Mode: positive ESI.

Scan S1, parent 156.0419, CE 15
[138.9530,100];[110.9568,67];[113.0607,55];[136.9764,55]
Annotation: Tentative composition C3H11NO4P+. Some main peaks are unassigned, so the spectrum may be mixed. The spectrum may be mixed. Eluted at 0.3 min.

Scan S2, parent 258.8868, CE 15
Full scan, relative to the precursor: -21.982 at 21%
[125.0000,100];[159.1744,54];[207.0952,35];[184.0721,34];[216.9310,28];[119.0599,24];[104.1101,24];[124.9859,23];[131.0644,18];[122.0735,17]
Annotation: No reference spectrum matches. No formula scored well. Eluted at 0.7 min.

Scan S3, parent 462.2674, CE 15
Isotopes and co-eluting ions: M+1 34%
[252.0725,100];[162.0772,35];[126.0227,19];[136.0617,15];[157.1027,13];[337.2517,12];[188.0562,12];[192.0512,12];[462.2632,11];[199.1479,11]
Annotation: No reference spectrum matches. No formula scored well. Eluted at 0.9 min.

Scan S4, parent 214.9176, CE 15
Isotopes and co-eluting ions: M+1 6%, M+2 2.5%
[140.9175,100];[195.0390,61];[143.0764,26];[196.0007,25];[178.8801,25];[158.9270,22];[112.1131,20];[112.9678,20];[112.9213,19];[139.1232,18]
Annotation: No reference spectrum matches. No formula scored well. Neutral losses: C2H2O3 to 140.9175. Eluted at 1.0 min.

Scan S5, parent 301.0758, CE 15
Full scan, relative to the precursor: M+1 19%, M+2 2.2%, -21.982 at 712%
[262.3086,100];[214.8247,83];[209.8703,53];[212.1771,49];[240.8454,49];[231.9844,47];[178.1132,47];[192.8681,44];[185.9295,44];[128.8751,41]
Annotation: Tentative composition C18H15NaOP+. This ion alone may not settle the call. Some main peaks are unassigned, so the spectrum may be mixed. Eluted at 2.4 min.

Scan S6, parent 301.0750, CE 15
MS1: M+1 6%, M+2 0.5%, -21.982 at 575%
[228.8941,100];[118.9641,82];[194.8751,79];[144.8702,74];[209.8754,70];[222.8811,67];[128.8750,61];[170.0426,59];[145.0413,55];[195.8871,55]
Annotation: Tentative composition C18H15NaOP+. This ion alone may not settle the call. Some main peaks are unassigned, so the spectrum may be mixed. Eluted at 4.8 min.

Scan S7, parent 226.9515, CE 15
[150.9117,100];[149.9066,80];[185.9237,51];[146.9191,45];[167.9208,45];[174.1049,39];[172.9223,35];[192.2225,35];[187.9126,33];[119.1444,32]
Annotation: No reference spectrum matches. No formula scored well. The spectrum may be mixed. Eluted at 4.9 min.

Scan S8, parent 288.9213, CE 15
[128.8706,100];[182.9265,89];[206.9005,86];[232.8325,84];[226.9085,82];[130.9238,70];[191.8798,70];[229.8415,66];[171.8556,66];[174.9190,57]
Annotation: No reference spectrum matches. No formula scored well. Eluted at 5.2 min.

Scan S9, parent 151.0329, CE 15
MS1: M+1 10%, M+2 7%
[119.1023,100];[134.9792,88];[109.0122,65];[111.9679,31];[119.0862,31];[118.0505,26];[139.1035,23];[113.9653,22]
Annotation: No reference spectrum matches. No formula scored well. Eluted at 5.4 min.

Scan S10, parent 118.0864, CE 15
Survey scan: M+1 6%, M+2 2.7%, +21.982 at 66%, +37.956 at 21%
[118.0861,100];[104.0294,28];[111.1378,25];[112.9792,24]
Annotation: Tentative composition C5H12NO2+. Eluted at 5.6 min.

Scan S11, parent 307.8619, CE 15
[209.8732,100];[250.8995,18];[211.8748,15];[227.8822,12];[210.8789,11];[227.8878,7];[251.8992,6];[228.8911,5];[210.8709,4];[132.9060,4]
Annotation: Likely inorganic or metal-containing ion. Confidence 0.80. Eluted at 5.6 min.

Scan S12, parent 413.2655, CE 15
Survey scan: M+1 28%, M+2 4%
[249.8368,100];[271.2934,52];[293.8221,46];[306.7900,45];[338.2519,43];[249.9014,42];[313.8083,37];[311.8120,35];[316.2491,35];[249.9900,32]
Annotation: Tentative composition C24H38NaO4+. This ion alone may not settle the call. Some main peaks are unassigned, so the spectrum may be mixed. Eluted at 6.0 min.

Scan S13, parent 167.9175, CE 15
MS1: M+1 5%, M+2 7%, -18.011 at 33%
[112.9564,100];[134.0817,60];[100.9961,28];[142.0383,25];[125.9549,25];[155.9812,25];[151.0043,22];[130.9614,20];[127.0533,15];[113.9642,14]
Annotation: Likely inorganic or metal-containing ion. This scan alone may not settle the call. Confidence 0.78. Eluted at 6.1 min.

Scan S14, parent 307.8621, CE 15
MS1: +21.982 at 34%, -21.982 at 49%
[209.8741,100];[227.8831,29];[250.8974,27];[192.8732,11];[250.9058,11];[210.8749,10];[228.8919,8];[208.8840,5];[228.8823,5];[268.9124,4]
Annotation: Likely inorganic or metal-containing ion. Confidence 0.80. Eluted at 6.5 min.

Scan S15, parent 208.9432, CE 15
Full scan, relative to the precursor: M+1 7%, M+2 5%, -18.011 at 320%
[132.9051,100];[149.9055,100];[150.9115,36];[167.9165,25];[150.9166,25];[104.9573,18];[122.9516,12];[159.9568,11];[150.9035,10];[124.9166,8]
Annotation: Likely inorganic or metal-containing ion. Confidence 0.80. Eluted at 6.6 min.

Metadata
MS platform: Waters SYNAPT G2-S
